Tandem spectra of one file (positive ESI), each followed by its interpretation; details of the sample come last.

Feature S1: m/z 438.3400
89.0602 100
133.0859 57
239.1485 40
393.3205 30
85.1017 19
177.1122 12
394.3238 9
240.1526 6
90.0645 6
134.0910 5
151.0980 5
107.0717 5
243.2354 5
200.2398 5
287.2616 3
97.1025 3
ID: Mass differences fit CH3NO to 393.3205. Low-mass fragments fit 89.0602 C4H9O2+, 85.1017 C6H13+. Possible markers: 89.0602 (polyethylene glycol unit). Formula candidates: C22H48NO7+ (score 0.09, explains 85%). It comes off at 7.3 min.

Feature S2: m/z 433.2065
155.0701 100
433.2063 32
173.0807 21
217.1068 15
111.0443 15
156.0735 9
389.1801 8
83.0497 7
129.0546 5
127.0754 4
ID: [M+H]+ of C20H32O10; best candidate, uncertain: 1,4,7,14,17,20-hexaoxacyclohexacosane-8,13,21,26-tetrone, O=C1CCCCC(=O)OCCOCCOC(=O)CCCCC(=O)OCCOCCO1. It comes off at 7.3 min.
Structure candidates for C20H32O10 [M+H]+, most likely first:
0.67 1,4,7,14,17,20-hexaoxacyclohexacosane-8,13,21,26-tetrone, O=C1CCCCC(=O)OCCOCCOC(=O)CCCCC(=O)OCCOCCO1
0.33 none of these
Annotated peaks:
433.2063 = C20H33O10+ (precursor)
389.1801 = C18H29O9+ (C2H4O lost)
217.1068 = C10H17O5+
173.0807 = C8H13O4+
155.0701 = C8H11O3+
129.0546 = C6H9O3+
127.0754 = C7H11O2+
111.0443 = C6H7O2+
83.0497 = C5H7O+

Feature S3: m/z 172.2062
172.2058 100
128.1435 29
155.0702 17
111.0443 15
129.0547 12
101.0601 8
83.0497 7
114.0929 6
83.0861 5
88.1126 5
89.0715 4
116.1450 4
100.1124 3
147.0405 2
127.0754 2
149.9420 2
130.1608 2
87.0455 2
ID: Best ion formula, uncertain: C11H26N+. This spectrum alone may not be enough to confirm it. It comes off at 7.4 min.

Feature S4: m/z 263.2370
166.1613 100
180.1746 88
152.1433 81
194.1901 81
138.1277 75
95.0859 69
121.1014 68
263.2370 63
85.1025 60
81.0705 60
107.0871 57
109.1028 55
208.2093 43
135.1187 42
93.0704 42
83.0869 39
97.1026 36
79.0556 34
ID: Ion formula C18H31O+; adduct and structure open. It comes off at 7.4 min.
Annotated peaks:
263.2370 = C18H31O+ (precursor)
135.1187 = C10H15+ (C8H16O lost)
121.1014 = C9H13+ (C9H18O lost)
109.1028 = C8H13+ (C10H18O lost)
107.0871 = C8H11+ (C10H20O lost)
97.1026 = C7H13+ (C11H18O lost)
95.0859 = C7H11+ (C11H20O lost)
93.0704 = C7H9+ (C11H22O lost)
85.1025 = C6H13+ (C12H18O lost)
83.0869 = C6H11+ (C12H20O lost)
81.0705 = C6H9+ (C12H22O lost)
79.0556 = C6H7+ (C12H24O lost)

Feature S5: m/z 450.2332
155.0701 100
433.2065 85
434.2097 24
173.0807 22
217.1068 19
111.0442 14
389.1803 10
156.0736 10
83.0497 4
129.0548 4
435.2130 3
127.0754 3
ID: Likely 1,4,7,14,17,20-hexaoxacyclohexacosane-8,13,21,26-tetrone, O=C1CCCCC(=O)OCCOCCOC(=O)CCCCC(=O)OCCOCCO1 (C20H32O10, [M+NH4]+). It comes off at 7.4 min.
Structure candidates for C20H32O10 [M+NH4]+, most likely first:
0.74 1,4,7,14,17,20-hexaoxacyclohexacosane-8,13,21,26-tetrone, O=C1CCCCC(=O)OCCOCCOC(=O)CCCCC(=O)OCCOCCO1
0.26 none of these
Annotated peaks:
433.2065 = C20H33O10+ (NH3 lost)
389.1803 = C18H29O9+ (C2H7NO lost)
217.1068 = C10H17O5+
173.0807 = C8H13O4+
155.0701 = C8H11O3+
111.0442 = C6H7O2+
83.0497 = C5H7O+

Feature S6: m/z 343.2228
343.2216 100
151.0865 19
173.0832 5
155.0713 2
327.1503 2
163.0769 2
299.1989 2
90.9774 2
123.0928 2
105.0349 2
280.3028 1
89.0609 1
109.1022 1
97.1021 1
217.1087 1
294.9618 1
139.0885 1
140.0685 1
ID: Low-mass fragments fit 139.0885 C7H11N2O+, 123.0928 C7H11N2+, 109.1022 C8H13+, 97.1021 C7H13+, 89.0609 C4H9O2+. Formula candidates: C17H31N2O5+ (score 0.32, explains 78%). It comes off at 7.4 min.

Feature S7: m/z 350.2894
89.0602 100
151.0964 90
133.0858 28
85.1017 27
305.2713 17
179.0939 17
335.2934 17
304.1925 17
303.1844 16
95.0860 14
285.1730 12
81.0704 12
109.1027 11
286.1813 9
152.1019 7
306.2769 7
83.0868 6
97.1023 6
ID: Best ion formula, uncertain: C18H40NO5+. This ion alone may not settle the call. It comes off at 7.5 min.
Annotated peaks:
305.2713 = C17H37O4+ (CH3NO lost)
179.0939 = C7H15O5+ (C11H25N lost)
151.0964 = C6H15O4+ (C12H25NO lost)
109.1027 = C8H13+
97.1023 = C7H13+
95.0860 = C7H11+
85.1017 = C6H13+
83.0868 = C6H11+
81.0704 = C6H9+

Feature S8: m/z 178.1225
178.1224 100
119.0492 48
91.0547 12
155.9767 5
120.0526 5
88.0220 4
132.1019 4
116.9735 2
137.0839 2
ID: Ion formula C11H16NO+; adduct and structure open. A better scan would help confirm this. It comes off at 7.5 min.
Annotated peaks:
178.1224 = C11H16NO+ (precursor)
119.0492 = C8H7O+ (C3H9N lost)
91.0547 = C7H7+ (C4H9NO lost)

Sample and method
Organism: Homo sapiens
MS platform: Q Exactive
Study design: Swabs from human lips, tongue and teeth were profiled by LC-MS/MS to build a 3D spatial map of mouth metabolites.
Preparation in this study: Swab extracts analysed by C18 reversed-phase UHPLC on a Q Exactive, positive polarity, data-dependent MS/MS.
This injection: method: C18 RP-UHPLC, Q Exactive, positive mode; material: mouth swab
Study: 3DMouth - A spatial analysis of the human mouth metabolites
